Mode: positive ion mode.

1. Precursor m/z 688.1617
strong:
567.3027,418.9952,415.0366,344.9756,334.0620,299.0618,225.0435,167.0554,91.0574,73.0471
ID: Reads as siloxane background ion. RT = 840 s

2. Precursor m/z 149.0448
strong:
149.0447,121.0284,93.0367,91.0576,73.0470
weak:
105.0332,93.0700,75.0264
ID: Fragments with one fitting formula: 105.0332 C7H5O+. RT = 582 s

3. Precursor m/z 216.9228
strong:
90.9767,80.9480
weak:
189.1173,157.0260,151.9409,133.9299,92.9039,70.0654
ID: Likely salt cluster ion: C2H2O4ClNa4+. RT = 821 s

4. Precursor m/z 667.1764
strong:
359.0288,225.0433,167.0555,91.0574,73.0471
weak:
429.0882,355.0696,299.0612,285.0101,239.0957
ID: Reads as siloxane background ion. RT = 849 s

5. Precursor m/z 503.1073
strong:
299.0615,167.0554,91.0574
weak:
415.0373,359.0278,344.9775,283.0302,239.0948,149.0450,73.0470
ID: Reads as siloxane background ion. RT = 687 s

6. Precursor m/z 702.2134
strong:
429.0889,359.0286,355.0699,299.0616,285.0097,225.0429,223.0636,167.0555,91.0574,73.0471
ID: Reads as siloxane background ion. RT = 847 s

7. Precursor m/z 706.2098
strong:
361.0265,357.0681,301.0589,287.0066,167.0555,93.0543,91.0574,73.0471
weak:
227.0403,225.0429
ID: Fragments with one fitting formula: 93.0543 C3H9O3+. RT = 848 s

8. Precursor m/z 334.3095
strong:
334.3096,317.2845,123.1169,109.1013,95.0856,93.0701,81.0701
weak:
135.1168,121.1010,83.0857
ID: Main product ions: 317.2845 C22H37O+, 95.0856 C7H11+, 81.0701 C6H9+. Tentative composition C22H40NO+. RT = 677 s

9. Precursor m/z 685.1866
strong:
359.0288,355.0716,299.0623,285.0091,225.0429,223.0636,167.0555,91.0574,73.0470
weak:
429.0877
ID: Reads as siloxane background ion. RT = 849 s

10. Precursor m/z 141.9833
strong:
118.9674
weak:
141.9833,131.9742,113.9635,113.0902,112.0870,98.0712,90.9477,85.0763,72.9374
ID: Reads as inorganic or metal-containing ion. RT = 583 s

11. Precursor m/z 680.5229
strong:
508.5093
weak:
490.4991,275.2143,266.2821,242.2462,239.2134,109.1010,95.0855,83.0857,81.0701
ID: Assigned ions: 508.5093 C33H66NO2+, 490.4991 C33H64NO+, 95.0855 C7H11+, 81.0701 C6H9+. C36H75NO8P+; most likely C36H74NO8P as [M+H]+. No structure assigned. RT = 658 s.
Candidates for C36H74NO8P [M+H]+, with the chance of each: CCCCCCCCCCCCCCCC(O)C(COP(=O)(O)OCC(O)CO)NC(=O)CCCCCCCCCCCCCC (in silico): 5% | CCCCCCCCCCCCCCCCC(O)C(COP(=O)(O)OCC(O)CO)NC(=O)CCCCCCCCCCCCC (in silico): 3% | CCCCCCCCCCCCCCCC(=O)NC(COP(=O)(O)OCC(O)CO)C(O)CCCCCCCCCCCCCC (in silico): 3% | none of these: 89%

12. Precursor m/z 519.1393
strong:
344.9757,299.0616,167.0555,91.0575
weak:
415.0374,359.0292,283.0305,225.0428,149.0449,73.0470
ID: Reads as siloxane background ion. RT = 815 s

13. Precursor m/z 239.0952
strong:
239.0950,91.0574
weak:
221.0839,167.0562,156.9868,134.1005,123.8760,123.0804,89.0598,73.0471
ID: Reads as siloxane background ion. RT = 875 s

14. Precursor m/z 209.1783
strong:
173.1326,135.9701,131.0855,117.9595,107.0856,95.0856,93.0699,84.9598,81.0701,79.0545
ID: No confident match or formula. RT = 678 s

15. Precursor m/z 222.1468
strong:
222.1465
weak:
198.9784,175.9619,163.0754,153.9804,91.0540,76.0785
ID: Ion formula C11H21NNaO2+; adduct and structure open. This ion alone may not settle the call. RT = 605 s

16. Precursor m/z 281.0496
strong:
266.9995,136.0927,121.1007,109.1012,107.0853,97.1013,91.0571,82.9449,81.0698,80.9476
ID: Fragments with one fitting formula: 107.0853 C8H11+, 81.0698 C6H9+. RT = 688 s

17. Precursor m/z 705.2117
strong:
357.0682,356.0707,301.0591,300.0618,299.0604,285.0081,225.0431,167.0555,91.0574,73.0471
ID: No confident match or formula. RT = 848 s

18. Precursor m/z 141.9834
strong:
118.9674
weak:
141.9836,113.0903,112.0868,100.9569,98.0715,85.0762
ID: Not annotated. RT = 776 s

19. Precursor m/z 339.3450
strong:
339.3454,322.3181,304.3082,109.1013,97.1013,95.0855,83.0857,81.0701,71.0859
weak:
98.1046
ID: Tentatively the lipid FA 22:1 amide (C22H43NO, [M+H]+). The selected precursor is its M+1 isotope peak. RT = 809 s

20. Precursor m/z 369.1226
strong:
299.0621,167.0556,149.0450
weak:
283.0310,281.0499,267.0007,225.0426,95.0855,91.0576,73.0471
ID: Reads as siloxane background ion. RT = 714 s

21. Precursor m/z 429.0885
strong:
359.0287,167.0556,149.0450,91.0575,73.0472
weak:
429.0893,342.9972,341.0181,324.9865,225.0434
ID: Reads as siloxane background ion. RT = 849 s

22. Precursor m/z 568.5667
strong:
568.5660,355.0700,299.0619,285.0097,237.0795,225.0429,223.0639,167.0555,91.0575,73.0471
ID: Ion formula C36H74NO3+; adduct and structure open. This scan alone may not settle the call. Much of the strong signal is not assigned to this ion. RT = 814 s

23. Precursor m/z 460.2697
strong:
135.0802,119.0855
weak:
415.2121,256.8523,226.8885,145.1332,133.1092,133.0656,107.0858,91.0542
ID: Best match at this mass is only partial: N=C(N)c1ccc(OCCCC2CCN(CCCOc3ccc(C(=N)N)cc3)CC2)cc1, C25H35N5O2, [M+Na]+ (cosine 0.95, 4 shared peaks). Formula candidates: C26H38NO6+ (score 0.83, explains 74%). If C26H38NO6+: peaks explained: 415.2121 C24H31O6+, 135.0802 C9H11O+, 119.0855 C9H11+, 107.0858 C8H11+. RT = 870 s

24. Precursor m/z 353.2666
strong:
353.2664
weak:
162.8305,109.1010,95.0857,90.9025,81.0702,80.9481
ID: Assigned ions: 109.1010 C8H13+, 95.0857 C7H11+, 81.0702 C6H9+. C19H38NaO4+; most likely C19H38O4 as [M+Na]+. No structure assigned. RT = 608 s

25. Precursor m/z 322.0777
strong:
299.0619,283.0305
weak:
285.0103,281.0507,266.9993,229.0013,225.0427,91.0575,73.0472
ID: Reads as siloxane background ion. RT = 777 s

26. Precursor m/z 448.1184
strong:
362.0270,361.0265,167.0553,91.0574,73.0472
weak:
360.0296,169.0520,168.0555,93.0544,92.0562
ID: Reads as metal adduct ion. RT = 777 s

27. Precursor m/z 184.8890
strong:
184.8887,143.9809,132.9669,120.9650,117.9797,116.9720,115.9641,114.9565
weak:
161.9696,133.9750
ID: Reads as inorganic or metal-containing ion. RT = 805 s

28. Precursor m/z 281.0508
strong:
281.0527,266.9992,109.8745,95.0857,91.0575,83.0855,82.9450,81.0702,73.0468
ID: Reads as siloxane background ion. RT = 583 s

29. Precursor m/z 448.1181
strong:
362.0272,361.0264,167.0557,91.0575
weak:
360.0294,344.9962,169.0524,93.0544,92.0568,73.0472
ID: Reads as metal adduct ion. RT = 582 s

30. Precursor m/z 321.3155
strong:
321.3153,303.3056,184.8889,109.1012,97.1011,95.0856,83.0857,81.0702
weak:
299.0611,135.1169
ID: Fragment formulas: 97.1011 C7H13+, 95.0856 C7H11+, 83.0857 C6H11+. Ion formula C22H41O+; adduct and structure open. May be an in-source fragment. RT = 805 s

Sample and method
Mass spectrometer: Q Exactive
Study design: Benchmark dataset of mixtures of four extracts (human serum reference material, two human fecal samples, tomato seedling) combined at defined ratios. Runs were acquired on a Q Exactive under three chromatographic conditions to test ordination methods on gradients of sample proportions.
Run details: run type: blank; method: C18 chromatography, positive mode, Q Exactive
Title: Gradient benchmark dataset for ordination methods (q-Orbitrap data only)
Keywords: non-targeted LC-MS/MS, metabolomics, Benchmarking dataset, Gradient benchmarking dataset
